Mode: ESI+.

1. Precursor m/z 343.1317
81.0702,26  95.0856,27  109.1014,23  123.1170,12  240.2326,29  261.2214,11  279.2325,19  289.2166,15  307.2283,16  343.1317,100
By mass alone: 123.1170 C9H15+, 109.1014 C8H13+, 95.0856 C7H11+, 81.0702 C6H9+. Elutes at 578 s.

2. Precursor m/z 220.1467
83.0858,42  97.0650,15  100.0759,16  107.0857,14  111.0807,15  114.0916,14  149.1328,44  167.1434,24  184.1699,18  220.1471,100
Tentative composition C11H23ClNO+. Elutes at 555 s.
Assigned peaks: 83.0858 = C6H11+; 97.0650 = C6H9O+; 100.0759 = C5H10NO+; 107.0857 = C8H11+; 111.0807 = C7H11O+; 114.0916 = C6H12NO+; 184.1699 = C11H22NO+; 220.1471 = C11H23ClNO+ (precursor)

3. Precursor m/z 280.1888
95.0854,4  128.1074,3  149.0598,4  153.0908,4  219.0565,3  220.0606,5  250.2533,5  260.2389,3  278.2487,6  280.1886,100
Ion formula C14H27NNaO3+; adduct and structure open. This ion alone may not settle the call. Elutes at 545 s.

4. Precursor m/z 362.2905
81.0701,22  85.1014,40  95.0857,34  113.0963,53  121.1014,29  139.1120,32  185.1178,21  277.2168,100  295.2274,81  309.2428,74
Tentatively the lipid FA 18:1;O3 methyl ester (C19H36O5, [M+NH4]+). Elutes at 576 s.
Assigned peaks: 81.0701 = C6H9+; 85.1014 = C6H13+; 95.0857 = C7H11+; 113.0963 = C7H13O+; 139.1120 = C9H15O+; 185.1178 = C10H17O3+; 277.2168 = C18H29O2+; 295.2274 = C18H31O3+; 309.2428 = C19H33O3+

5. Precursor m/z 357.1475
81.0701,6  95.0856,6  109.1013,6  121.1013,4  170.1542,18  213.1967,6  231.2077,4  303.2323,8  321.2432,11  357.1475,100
By mass alone: 170.1542 C10H20NO+, 109.1013 C8H13+, 95.0856 C7H11+, 81.0701 C6H9+. Elutes at 593 s.

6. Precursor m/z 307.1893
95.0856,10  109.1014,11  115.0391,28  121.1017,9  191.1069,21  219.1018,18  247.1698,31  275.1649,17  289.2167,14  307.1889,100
By mass alone: 115.0391 C5H7O3+, 109.1014 C8H13+, 95.0856 C7H11+. Elutes at 585 s.

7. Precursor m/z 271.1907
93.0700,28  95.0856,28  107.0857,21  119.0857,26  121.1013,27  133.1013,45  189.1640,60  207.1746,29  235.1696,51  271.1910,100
Likely formula C15H26O4 ([M+H]+, ion C15H27O4+). Likely class: Fatty Acyls. Elutes at 551 s.
Assigned peaks: 93.0700 = C7H9+; 95.0856 = C7H11+; 107.0857 = C8H11+; 119.0857 = C9H11+; 133.1013 = C10H13+; 189.1640 = C14H21+; 207.1746 = C14H23O+; 235.1696 = C15H23O2+; 271.1910 = C15H27O4+ (precursor)

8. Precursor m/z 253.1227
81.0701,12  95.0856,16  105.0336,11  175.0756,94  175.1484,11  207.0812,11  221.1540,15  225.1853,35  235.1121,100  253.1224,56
Likely formula C17H16O2 ([M+H]+, ion C17H17O2+). This scan alone may not settle the call. Elutes at 586 s.
Assigned peaks: 81.0701 = C6H9+; 95.0856 = C7H11+; 105.0336 = C7H5O+; 175.0756 = C11H11O2+; 207.0812 = C15H11O+; 235.1121 = C17H15O+; 253.1224 = C17H17O2+ (precursor)

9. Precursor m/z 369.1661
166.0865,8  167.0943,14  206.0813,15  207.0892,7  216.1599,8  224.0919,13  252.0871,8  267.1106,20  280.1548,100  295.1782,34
Tentative composition C20H26NaO5+. This ion alone may not settle the call. Some main peaks are unassigned, so the spectrum may be mixed. Elutes at 580 s.

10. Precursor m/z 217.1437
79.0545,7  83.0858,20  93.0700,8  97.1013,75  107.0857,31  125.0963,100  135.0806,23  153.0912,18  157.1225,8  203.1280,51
Likely Dimethyl azelate, COC(=O)CCCCCCCC(=O)OC (C11H20O4, [M+H]+). Likely class: Fatty Acyls. Elutes at 545 s.
Candidates for C11H20O4 [M+H]+, with the chance of each: Dimethyl azelate, COC(=O)CCCCCCCC(=O)OC: 0.71; 10-Methoxy-10-oxodecanoic acid, COC(=O)CCCCCCCCC(=O)O: 0.04; none of these: 0.25
Assigned peaks: 79.0545 = C6H7+; 83.0858 = C6H11+; 93.0700 = C7H9+; 97.1013 = C7H13+; 107.0857 = C8H11+; 125.0963 = C8H13O+; 135.0806 = C9H11O+; 153.0912 = C9H13O2+; 157.1225 = C9H17O2+; 203.1280 = C10H19O4+

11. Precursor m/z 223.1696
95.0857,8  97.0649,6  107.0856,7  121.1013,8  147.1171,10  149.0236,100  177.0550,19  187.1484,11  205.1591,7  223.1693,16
Ion formula C14H23O2+; adduct and structure open. Some main peaks are unassigned, so the spectrum may be mixed. Elutes at 537 s.

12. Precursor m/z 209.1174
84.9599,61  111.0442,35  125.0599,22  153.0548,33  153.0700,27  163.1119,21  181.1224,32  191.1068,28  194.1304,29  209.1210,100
Ion formula C12H17O3+; adduct and structure open. Elutes at 541 s.
Assigned peaks: 111.0442 = C6H7O2+; 125.0599 = C7H9O2+; 153.0548 = C8H9O3+; 163.1119 = C11H15O+; 181.1224 = C11H17O2+; 191.1068 = C12H15O2+

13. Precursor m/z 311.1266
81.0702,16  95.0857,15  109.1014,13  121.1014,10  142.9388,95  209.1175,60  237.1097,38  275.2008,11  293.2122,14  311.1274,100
By mass alone: 109.1014 C8H13+, 95.0857 C7H11+, 81.0702 C6H9+. Elutes at 578 s.

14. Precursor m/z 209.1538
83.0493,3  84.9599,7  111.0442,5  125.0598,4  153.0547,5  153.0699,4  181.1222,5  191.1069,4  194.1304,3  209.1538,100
Likely formula C13H20O2 ([M+H]+, ion C13H21O2+). Elutes at 542 s.
Assigned peaks: 83.0493 = C5H7O+; 111.0442 = C6H7O2+; 125.0598 = C7H9O2+; 181.1222 = C11H17O2+; 194.1304 = C12H18O2+•; 209.1538 = C13H21O2+ (precursor)

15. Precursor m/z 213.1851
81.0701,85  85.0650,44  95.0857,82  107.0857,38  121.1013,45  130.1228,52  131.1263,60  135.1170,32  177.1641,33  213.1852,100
Likely formula C13H24O2 ([M+H]+, ion C13H25O2+). Elutes at 578 s.
Assigned peaks: 81.0701 = C6H9+; 85.0650 = C5H9O+; 95.0857 = C7H11+; 107.0857 = C8H11+; 135.1170 = C10H15+; 177.1641 = C13H21+; 213.1852 = C13H25O2+ (precursor)

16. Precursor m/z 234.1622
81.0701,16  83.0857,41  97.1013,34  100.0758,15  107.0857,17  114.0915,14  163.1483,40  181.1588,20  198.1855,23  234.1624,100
Tentatively 12-chlorododecanamide, NC(=O)CCCCCCCCCCCCl or a related isomer (C12H24ClNO, [M+H]+). Elutes at 587 s.
Candidates for C12H24ClNO [M+H]+, with the chance of each: 12-chlorododecanamide, NC(=O)CCCCCCCCCCCCl: 0.68; none of these: 0.32
Assigned peaks: 81.0701 = C6H9+; 83.0857 = C6H11+; 97.1013 = C7H13+; 100.0758 = C5H10NO+; 107.0857 = C8H11+; 114.0915 = C6H12NO+; 198.1855 = C12H24NO+; 234.1624 = C12H25ClNO+ (precursor)

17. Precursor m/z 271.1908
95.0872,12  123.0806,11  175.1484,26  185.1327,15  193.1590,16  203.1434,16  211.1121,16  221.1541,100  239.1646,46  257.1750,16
Tentatively the lipid FA 14:2;O2 methyl ester (C15H26O4, [M+H]+). Elutes at 583 s.
Assigned peaks: 123.0806 = C8H11O+; 175.1484 = C13H19+; 185.1327 = C14H17+; 193.1590 = C13H21O+; 203.1434 = C14H19O+; 221.1541 = C14H21O2+; 239.1646 = C14H23O3+; 257.1750 = C14H25O4+

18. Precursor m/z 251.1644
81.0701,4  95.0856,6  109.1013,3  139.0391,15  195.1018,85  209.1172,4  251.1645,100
[M+H]+ of C15H22O3; best candidate, uncertain: 3,5-Di-Tert-Butyl-4-Hydroxybenzoic Acid, CC(C)(C)c1cc(C(=O)O)cc(C(C)(C)C)c1O. Likely class: Benzene and substituted derivatives. Elutes at 581 s.
Candidates for C15H22O3 [M+H]+, with the chance of each: 3,5-Di-Tert-Butyl-4-Hydroxybenzoic Acid, CC(C)(C)c1cc(C(=O)O)cc(C(C)(C)C)c1O: 0.54; none of these: 0.46
Assigned peaks: 81.0701 = C6H9+; 95.0856 = C7H11+; 109.1013 = C8H13+; 139.0391 = C7H7O3+; 195.1018 = C11H15O3+; 209.1172 = C12H17O3+; 251.1645 = C15H23O3+ (precursor)

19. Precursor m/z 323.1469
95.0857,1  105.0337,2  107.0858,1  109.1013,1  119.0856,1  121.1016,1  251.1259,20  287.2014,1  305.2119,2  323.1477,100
Tentative composition C15H24NaO6+. Elutes at 562 s.
Assigned peaks: 95.0857 = C7H11+; 105.0337 = C7H5O+; 107.0858 = C8H11+; 109.1013 = C8H13+; 119.0856 = C9H11+; 251.1259 = C12H20NaO4+; 323.1477 = C15H24NaO6+ (precursor)

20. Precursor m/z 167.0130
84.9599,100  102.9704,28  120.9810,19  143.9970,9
Likely inorganic or metal-containing ion. Elutes at 535 s.

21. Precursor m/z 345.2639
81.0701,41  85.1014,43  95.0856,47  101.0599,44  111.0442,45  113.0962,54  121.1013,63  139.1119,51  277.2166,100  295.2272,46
Tentatively the lipid FA 18:1;O3 methyl ester (C19H36O5, [M+H]+). Elutes at 572 s.
Assigned peaks: 81.0701 = C6H9+; 85.1014 = C6H13+; 95.0856 = C7H11+; 101.0599 = C5H9O2+; 111.0442 = C6H7O2+; 113.0962 = C7H13O+; 139.1119 = C9H15O+; 277.2166 = C18H29O2+; 295.2272 = C18H31O3+

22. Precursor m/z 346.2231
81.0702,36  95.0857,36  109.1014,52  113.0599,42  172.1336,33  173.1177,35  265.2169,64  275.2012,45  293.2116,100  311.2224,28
Tentative composition C17H32NO6+. This scan alone may not settle the call. Elutes at 551 s.
Assigned peaks: 81.0702 = C6H9+; 95.0857 = C7H11+; 109.1014 = C8H13+; 113.0599 = C6H9O2+; 172.1336 = C9H18NO2+; 173.1177 = C9H17O3+

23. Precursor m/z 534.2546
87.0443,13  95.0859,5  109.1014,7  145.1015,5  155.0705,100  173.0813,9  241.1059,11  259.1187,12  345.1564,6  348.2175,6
[M+NH4]+ of C24H36O12; best candidate, uncertain: CC1CC(=O)OC(C)CC(=O)OC(C)CC(=O)OC(C)CC(=O)OC(C)CC(=O)OC(C)CC(=O)O1. Elutes at 589 s.
Candidates for C24H36O12 [M+NH4]+, with the chance of each: CC1CC(=O)OC(C)CC(=O)OC(C)CC(=O)OC(C)CC(=O)OC(C)CC(=O)OC(C)CC(=O)O1: 0.57; CCC1OC(=O)C(CC)OC(=O)C(CC)OC(=O)C(CC)OC(=O)C(CC)OC(=O)C(CC)OC1=O: 0.09; none of these: 0.34
Assigned peaks: 87.0443 = C4H7O2+; 95.0859 = C7H11+; 109.1014 = C8H13+; 145.1015 = C11H13+; 155.0705 = C8H11O3+; 173.0813 = C8H13O4+; 259.1187 = C12H19O6+; 348.2175 = C20H30NO4+

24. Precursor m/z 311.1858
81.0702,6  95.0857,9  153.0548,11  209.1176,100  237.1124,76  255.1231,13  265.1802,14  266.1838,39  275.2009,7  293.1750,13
Likely formula C17H26O5 ([M+H]+, ion C17H27O5+). Elutes at 559 s.
Assigned peaks: 81.0702 = C6H9+; 95.0857 = C7H11+; 153.0548 = C8H9O3+; 209.1176 = C12H17O3+; 237.1124 = C13H17O4+; 255.1231 = C13H19O5+; 265.1802 = C16H25O3+; 293.1750 = C17H25O4+

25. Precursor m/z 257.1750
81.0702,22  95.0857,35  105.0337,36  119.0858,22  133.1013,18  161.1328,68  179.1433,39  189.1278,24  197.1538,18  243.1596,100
Tentatively the lipid FA 13:2;O2 methyl ester (C14H24O4, [M+H]+). Elutes at 577 s.
Assigned peaks: 81.0702 = C6H9+; 95.0857 = C7H11+; 105.0337 = C7H5O+; 119.0858 = C9H11+; 133.1013 = C10H13+; 161.1328 = C12H17+; 179.1433 = C12H19O+; 189.1278 = C13H17O+; 197.1538 = C12H21O2+; 243.1596 = C13H23O4+

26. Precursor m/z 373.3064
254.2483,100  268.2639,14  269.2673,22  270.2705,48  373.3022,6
Tentatively CCCCCCCCCCCCCC(=O)NCCN(CCO)CC(=O)O or a related isomer (C20H40N2O4, [M+H]+). Likely class: Carboxylic acids and derivatives. Elutes at 574 s.
Candidates for C20H40N2O4 [M+H]+, with the chance of each: CCCCCCCCCCCCCC(=O)NCCN(CCO)CC(=O)O: 0.63; none of these: 0.37
Assigned peaks: 254.2483 = C16H32NO+; 268.2639 = C17H34NO+; 373.3022 = C20H41N2O4+ (precursor)

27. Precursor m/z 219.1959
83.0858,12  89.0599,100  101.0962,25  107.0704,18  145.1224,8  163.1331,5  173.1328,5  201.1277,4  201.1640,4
Tentatively 1-[2-(2-butoxyethoxy)ethoxy]butane, CCCCOCCOCCOCCCC or a related isomer (C12H26O3, [M+H]+). Likely class: Organooxygen compounds. Elutes at 593 s.
Assigned peaks: 83.0858 = C6H11+; 101.0962 = C6H13O+; 107.0704 = C4H11O3+; 145.1224 = C8H17O2+; 163.1331 = C8H19O3+

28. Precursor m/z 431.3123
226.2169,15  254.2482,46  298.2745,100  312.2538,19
Likely formula C22H42N2O6 ([M+H]+, ion C22H43N2O6+). Likely class: Carboxylic acids and derivatives. Elutes at 565 s.
Candidates for C22H42N2O6 [M+H]+, with the chance of each: CCCCCCCCCCCCCC(=O)N(CCO)CCN(CC(=O)O)CC(=O)O: 0.58; none of these: 0.42
Assigned peaks: 226.2169 = C14H28NO+; 254.2482 = C16H32NO+; 298.2745 = C18H36NO2+; 312.2538 = C18H34NO3+

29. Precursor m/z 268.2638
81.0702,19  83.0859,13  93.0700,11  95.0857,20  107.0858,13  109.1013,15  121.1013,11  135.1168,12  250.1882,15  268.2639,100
Tentative composition C17H34NO+. Elutes at 583 s.
Assigned peaks: 81.0702 = C6H9+; 83.0859 = C6H11+; 93.0700 = C7H9+; 95.0857 = C7H11+; 107.0858 = C8H11+; 109.1013 = C8H13+; 135.1168 = C10H15+; 268.2639 = C17H34NO+ (precursor)

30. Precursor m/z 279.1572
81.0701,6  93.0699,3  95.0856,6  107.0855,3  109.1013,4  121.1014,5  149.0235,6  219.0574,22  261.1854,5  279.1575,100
Tentative composition C14H24NaO4+. Elutes at 572 s.

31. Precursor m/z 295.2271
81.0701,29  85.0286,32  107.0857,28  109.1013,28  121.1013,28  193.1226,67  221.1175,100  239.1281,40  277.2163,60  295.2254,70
Ion formula C18H31O3+; adduct and structure open. Elutes at 590 s.
Assigned peaks: 81.0701 = C6H9+; 85.0286 = C4H5O2+; 107.0857 = C8H11+; 109.1013 = C8H13+; 193.1226 = C12H17O2+; 277.2163 = C18H29O2+; 295.2254 = C18H31O3+ (precursor)

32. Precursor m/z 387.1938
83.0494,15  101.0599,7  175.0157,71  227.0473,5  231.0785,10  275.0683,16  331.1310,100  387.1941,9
Likely formula C21H26N2O5 ([M+H]+, ion C21H27N2O5+). Elutes at 570 s.

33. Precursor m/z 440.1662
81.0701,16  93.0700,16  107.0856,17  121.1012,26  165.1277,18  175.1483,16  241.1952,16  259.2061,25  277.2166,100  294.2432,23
Tentative composition C22H31ClNO4S+. Elutes at 588 s.
Candidates for C22H30ClNO4S [M+H]+, with the chance of each: Cc1cc(Cl)ccc1S(=O)(=O)NCC1C2CCC(CC2)C1C=CCCCC(=O)O: 0.12; none of these: 0.88
Assigned peaks: 81.0701 = C6H9+; 93.0700 = C7H9+; 107.0856 = C8H11+; 165.1277 = C11H17O+; 175.1483 = C13H19+; 241.1952 = C18H25+; 259.2061 = C18H27O+; 277.2166 = C18H29O2+

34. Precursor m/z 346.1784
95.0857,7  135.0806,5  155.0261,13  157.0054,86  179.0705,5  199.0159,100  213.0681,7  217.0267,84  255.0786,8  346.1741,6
By mass alone: 135.0806 C9H11O+, 95.0857 C7H11+. Elutes at 580 s.

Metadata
Source given for the study: environmental samples
MS platform: Q Exactive
Run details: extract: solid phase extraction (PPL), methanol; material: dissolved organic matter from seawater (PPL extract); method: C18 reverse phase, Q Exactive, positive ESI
Study: Lab ETNP 2017 and 2018
Keywords: DOM, marine metabolomes
